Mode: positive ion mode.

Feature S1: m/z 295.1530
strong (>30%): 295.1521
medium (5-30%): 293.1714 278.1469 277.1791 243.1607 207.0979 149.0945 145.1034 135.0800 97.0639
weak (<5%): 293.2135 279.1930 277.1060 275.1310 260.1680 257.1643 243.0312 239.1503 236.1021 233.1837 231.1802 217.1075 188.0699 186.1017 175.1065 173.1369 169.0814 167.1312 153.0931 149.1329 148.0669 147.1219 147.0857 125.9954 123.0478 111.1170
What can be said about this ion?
Precursor loses C6H10O4 to 149.0945. Small ions: 149.1329 C11H17+, 111.1170 C8H15+. RT = 198 s

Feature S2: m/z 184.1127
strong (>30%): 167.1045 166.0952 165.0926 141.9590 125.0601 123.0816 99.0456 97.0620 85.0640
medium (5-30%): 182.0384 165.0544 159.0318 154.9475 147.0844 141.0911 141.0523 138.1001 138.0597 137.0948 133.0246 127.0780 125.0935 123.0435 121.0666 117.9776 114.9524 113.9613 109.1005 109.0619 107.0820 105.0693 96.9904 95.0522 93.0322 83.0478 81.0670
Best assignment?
Small ions: 105.0693 C8H9+. RT = 70 s

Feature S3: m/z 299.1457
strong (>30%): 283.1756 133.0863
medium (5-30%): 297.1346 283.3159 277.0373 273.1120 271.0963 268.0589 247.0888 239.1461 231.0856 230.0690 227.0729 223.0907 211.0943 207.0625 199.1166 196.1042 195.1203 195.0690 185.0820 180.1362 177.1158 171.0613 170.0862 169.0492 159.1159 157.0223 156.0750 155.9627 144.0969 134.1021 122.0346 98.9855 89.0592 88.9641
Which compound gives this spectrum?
Small ions: 159.1159 C12H15+, 133.0863 C6H13O3+, 122.0346 C5H4N3O+, 89.0592 C4H9O2+. RT = 95 s
